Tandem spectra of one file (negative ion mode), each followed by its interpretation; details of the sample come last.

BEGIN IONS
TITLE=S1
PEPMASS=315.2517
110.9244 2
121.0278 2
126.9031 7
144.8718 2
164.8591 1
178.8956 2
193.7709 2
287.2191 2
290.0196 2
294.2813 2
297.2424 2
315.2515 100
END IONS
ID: The ion is C18H35O4-. A better scan would help confirm this. Retention time: 17.9 min. Energy setting: 25.

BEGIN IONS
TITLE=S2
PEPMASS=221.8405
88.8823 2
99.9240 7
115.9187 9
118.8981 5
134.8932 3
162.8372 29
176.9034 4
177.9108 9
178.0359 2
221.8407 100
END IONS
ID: Likely inorganic or metal-containing ion. Confidence 0.80. Retention time: 17.9 min. Energy setting: 25.

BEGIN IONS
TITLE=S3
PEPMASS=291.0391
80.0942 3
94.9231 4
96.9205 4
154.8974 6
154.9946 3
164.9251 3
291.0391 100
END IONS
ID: Likely inorganic or metal-containing ion. Confidence 0.80. Retention time: 17.9 min. Energy setting: 25.

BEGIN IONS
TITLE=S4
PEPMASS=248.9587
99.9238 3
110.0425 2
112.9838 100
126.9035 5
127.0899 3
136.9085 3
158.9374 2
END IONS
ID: Likely inorganic or metal-containing ion. Confidence 0.65. The spectrum may be mixed. Retention time: 18.0 min. Energy setting: 25.

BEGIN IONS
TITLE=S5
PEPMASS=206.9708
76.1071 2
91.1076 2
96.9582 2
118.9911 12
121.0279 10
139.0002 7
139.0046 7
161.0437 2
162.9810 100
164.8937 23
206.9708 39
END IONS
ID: Likely inorganic or metal-containing ion. Confidence 0.80. Retention time: 18.0 min. Energy setting: 25.

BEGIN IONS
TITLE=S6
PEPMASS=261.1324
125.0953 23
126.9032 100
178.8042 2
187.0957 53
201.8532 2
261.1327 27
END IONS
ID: Ion formula probably C12H21O6-. A better scan would help confirm this. The spectrum may be mixed. Retention time: 18.0 min. Energy setting: 25.

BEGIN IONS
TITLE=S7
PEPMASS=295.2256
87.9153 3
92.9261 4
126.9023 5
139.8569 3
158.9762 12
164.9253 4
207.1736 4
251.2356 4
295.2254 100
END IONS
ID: Ion formula probably C18H31O3-. Another ion of the same compound would help confirm this. Retention time: 18.0 min. Energy setting: 25.

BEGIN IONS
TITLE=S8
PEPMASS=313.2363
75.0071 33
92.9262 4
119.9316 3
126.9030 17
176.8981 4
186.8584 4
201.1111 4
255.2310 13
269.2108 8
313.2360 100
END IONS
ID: Ion formula probably C18H33O4-. Retention time: 18.0 min. Energy setting: 25.

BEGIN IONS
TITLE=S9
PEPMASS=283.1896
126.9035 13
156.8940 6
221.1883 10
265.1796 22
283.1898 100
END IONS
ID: A weak lead: FA 16:2;O2, C16H28O4, [M-H]-. Retention time: 18.0 min. Energy setting: 25.

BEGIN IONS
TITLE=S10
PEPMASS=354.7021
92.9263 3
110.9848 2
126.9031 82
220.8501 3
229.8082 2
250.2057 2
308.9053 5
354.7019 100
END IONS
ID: Likely inorganic or metal-containing ion. Confidence 0.80. Retention time: 18.1 min. Energy setting: 25.

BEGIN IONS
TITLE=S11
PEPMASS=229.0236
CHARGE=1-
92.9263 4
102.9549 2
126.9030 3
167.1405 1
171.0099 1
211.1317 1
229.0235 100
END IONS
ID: Likely inorganic or metal-containing ion. Confidence 0.80. Retention time: 18.1 min. Energy setting: 25.

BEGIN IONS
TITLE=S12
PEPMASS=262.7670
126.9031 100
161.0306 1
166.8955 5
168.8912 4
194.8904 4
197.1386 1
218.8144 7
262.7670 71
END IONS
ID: Likely inorganic or metal-containing ion. Confidence 0.80. Retention time: 18.1 min. Energy setting: 25.

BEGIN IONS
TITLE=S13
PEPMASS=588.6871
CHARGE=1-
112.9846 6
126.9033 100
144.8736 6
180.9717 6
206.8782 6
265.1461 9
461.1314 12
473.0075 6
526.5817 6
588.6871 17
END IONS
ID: Likely inorganic or metal-containing ion. Confidence 0.80. Retention time: 18.1 min. Energy setting: 25.

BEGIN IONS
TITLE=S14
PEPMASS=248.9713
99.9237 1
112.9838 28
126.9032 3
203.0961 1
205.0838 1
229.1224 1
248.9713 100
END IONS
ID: Likely inorganic or metal-containing ion. Confidence 0.80. Retention time: 18.1 min. Energy setting: 25.

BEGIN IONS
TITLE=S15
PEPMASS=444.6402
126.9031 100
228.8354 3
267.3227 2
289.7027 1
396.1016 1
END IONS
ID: Likely inorganic or metal-containing ion. Confidence 0.65. Retention time: 18.1 min. Energy setting: 25.

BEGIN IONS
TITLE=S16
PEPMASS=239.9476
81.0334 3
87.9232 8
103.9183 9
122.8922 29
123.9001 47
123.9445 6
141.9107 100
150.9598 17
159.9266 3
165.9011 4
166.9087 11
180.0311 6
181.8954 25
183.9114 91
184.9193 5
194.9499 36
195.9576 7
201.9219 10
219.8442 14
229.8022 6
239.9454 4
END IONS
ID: Likely inorganic or metal-containing ion. Confidence 0.80. Retention time: 18.2 min. Energy setting: 25.

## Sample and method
Sample origin: Mus musculus
Mass spectrometer: Thermo Q Exactive Plus Orbitrap
Preparation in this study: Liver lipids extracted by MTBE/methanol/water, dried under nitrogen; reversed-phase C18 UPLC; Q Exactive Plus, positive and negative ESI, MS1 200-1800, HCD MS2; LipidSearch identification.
Genotype: wild type
Time: 16 weeks
Treatment: normal diet
Method: negative mode, reversed phase C18
Material: liver
Project: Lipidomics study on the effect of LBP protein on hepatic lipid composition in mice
